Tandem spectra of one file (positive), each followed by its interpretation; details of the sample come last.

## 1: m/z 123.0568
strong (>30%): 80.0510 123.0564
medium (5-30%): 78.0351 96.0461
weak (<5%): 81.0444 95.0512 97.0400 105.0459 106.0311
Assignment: Tentative composition C4H12O2P+. May be an in-source fragment. Much of the strong signal is not assigned to this ion. RT 22 s.

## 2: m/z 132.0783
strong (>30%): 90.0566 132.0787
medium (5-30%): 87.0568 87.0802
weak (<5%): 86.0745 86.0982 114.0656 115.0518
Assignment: Losses from the precursor: CH3NO to 87.0568. By mass alone: 90.0566 C3H8NO2+, 87.0568 C3H7N2O+. No confident formula. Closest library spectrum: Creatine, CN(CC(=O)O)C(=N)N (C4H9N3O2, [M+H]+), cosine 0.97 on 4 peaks; too weak to name it. RT 19 s.

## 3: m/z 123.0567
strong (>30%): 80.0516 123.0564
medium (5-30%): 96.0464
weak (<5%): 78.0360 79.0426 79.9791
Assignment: Composition C6H7N2O+; not identified further. This scan alone may not settle the call. RT 25 s.

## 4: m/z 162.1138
strong (>30%): 85.0300 [C4H5O2+] 103.0410 162.1140 [C7H16NO3+ precursor]
medium (5-30%): 102.0930 [C5H12NO+]
weak (<5%): 86.0352 103.0975 121.0505
Assignment: Composition C7H16NO3+; not identified further. RT 18 s.

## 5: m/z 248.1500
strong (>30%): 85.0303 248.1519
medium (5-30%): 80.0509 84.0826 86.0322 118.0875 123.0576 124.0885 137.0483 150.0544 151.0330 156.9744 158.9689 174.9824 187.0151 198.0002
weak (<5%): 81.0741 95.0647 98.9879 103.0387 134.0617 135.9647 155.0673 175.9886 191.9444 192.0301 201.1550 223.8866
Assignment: Tentative composition C11H22NO5+. Much of the strong signal is not assigned to this ion. RT 29 s.

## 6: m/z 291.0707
strong (>30%): 159.0289
medium (5-30%): 78.9619 83.0622 84.0481 84.0826 85.0297 [C4H5O2+] 95.0112 119.0372 120.0817 [C8H10N+] 123.9476 124.0887 140.0073 141.0034 142.9466 160.0319 160.0786 168.0341 169.9893 183.9855 185.0698 [C9H10N2NaO+] 186.0138 214.8855 246.9249 249.8798 250.9471 268.8925 289.0912 291.0718 [C10H12N4NaO5+ precursor]
Assignment: Tentatively Inosine, O=c1nc[nH]c2c1ncn2C1OC(CO)C(O)C1O (C10H12N4O5, [M+Na]+). This scan alone may not settle the call. RT 29 s.
Ranked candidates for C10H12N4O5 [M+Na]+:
Inosine, O=c1nc[nH]c2c1ncn2C1OC(CO)C(O)C1O (67%)
Allopurinol riboside, OCC1OC(n2ncc3c(O)ncnc32)C(O)C1O (3%)
something else (30%)

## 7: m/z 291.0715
strong (>30%): 159.0306
medium (5-30%): 81.0348 [C5H5O+] 131.0537 133.0808 153.1287 161.0337 165.0805 166.0042 169.9894 184.0193 215.9607 229.9597 247.0829 [C9H12N4NaO3+] 254.1064
weak (<5%): 95.0894 161.0846 162.0573 255.1262 265.9660 271.9753
Assignment: Tentatively Inosine, O=c1nc[nH]c2c1ncn2C1OC(CO)C(O)C1O (C10H12N4O5, [M+Na]+). This scan alone may not settle the call. RT 23 s.
Ranked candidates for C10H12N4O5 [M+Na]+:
Inosine, O=c1nc[nH]c2c1ncn2C1OC(CO)C(O)C1O (69%)
Allopurinol riboside, OCC1OC(n2ncc3c(O)ncnc32)C(O)C1O (4%)
something else (27%)

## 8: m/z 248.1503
strong (>30%): 85.0292 [C4H5O2+] 118.0871 [C5H12NO2+] 248.1494 [C11H22NO5+ precursor]
medium (5-30%): 81.0742 84.9617 86.0972 [C5H12N+] 94.0407 96.9496 107.0587 111.0434 [C6H7O2+] 114.0658 122.0386 122.0653 126.0221 132.0823 [C9H10N+] 144.1054 150.9869 156.1219 160.9936 168.0007 182.9348 184.0191 186.0193 198.0057 202.9796 204.0208 208.0510 236.9648
Assignment: Tentatively the lipid CAR 4:0;O (C11H21NO5, [M+H]+). RT 31 s.

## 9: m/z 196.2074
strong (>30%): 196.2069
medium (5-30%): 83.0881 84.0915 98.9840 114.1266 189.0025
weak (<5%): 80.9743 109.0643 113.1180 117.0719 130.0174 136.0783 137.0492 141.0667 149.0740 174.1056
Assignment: Likely N,N-Dicyclohexylmethylamine, CN(C1CCCCC1)C1CCCCC1 (C13H25N, [M+H]+). RT 24 s.

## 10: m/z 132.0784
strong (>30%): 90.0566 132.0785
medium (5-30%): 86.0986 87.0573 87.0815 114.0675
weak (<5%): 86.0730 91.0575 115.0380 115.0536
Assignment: Losses from the precursor: CH3NO to 87.0573. By mass alone: 90.0566 C3H8NO2+. No confident formula. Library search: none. RT 20 s.

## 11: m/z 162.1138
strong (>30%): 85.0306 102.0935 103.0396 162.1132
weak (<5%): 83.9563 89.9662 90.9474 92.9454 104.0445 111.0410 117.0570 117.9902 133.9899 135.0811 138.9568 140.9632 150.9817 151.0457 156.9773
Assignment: Tentative composition C7H16NO3+. This scan alone may not settle the call. RT 41 s.

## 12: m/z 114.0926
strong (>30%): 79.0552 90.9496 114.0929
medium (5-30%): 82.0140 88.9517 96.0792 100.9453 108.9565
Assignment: Tentative composition C6H12NO+. Another ion of the same compound would help confirm this. RT 33 s.

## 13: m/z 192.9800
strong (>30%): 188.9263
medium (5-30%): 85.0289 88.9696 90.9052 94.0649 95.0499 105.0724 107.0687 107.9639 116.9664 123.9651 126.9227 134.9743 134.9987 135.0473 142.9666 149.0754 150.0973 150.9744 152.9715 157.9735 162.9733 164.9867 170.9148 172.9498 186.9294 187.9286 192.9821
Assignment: By mass alone: 85.0289 C4H5O2+. No confident formula. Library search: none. RT 40 s.

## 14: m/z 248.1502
strong (>30%): 85.0300 [C4H5O2+] 118.0860 [C5H12NO2+] 248.1495 [C11H22NO5+ precursor]
medium (5-30%): 81.0348 [C5H5O+] 84.0817 [C5H10N+] 86.0328 95.0671 103.0410 109.0659 [C7H9O+] 136.0606 [C4H10NO4+] 161.0575 174.9783
weak (<5%): 91.0532 93.0673 98.0650 112.8985 120.9545 144.1067 145.0149 150.0740 155.0598 164.9855 166.0952 176.9750 183.9215 189.0788 197.0827 226.9888
Assignment: Tentatively the lipid CAR 4:0;O (C11H21NO5, [M+H]+). RT 30 s.

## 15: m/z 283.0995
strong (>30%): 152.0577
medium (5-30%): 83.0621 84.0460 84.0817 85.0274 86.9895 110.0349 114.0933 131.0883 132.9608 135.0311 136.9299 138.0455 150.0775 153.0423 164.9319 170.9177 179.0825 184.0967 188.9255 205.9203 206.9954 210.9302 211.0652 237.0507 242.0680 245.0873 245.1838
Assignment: By mass alone: 84.0817 C5H10N+, 84.0460 C4H6NO+, 83.0621 C4H7N2+. No confident formula. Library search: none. RT 30 s.

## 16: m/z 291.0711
strong (>30%): 159.0300
medium (5-30%): 79.0211 84.0421 [C2H7NNaO+] 84.0833 89.0255 123.9762 124.9379 130.0519 154.0347 156.9756 160.0344 168.9276 171.9755 186.9765 189.9049 192.0298 [C9H6NO4+] 195.0366 [C6H8N2NaO4+] 198.9426 210.9473 232.8641 244.0079 244.9853 251.1236 267.8963 268.8866 271.9294 286.9099 291.0711 [C10H12N4NaO5+ precursor]
Assignment: Tentatively Inosine, O=c1nc[nH]c2c1ncn2C1OC(CO)C(O)C1O (C10H12N4O5, [M+Na]+). This scan alone may not settle the call. RT 31 s.
Ranked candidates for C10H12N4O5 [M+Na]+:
Inosine, O=c1nc[nH]c2c1ncn2C1OC(CO)C(O)C1O (68%)
Allopurinol riboside, OCC1OC(n2ncc3c(O)ncnc32)C(O)C1O (4%)
something else (28%)

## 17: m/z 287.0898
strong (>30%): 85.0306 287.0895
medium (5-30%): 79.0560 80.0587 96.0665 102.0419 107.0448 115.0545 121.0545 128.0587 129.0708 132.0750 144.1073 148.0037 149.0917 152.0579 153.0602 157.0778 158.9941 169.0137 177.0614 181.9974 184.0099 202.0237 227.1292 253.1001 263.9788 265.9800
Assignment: By mass alone: 129.0708 C10H9+, 115.0545 C9H7+. No confident formula. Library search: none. RT 24 s.

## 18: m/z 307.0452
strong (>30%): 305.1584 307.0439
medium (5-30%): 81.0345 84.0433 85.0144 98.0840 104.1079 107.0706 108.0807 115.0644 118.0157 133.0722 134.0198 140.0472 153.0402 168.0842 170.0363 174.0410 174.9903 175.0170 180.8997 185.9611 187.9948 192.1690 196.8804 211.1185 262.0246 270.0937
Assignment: Losses from the precursor: CH3NO to 262.0246. By mass alone: 107.0706 C4H11O3+, 104.1079 C5H14NO+. No confident formula. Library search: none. RT 20 s.

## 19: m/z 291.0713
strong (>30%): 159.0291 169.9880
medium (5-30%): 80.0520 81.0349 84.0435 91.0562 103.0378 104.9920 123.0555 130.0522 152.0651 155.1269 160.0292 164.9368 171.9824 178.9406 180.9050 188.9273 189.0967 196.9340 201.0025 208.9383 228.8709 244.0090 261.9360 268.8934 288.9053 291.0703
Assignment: Composition C10H12N4NaO5+; not identified further. This scan alone may not settle the call. RT 30 s.

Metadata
Species: Mus musculus
MS platform: maXis
Study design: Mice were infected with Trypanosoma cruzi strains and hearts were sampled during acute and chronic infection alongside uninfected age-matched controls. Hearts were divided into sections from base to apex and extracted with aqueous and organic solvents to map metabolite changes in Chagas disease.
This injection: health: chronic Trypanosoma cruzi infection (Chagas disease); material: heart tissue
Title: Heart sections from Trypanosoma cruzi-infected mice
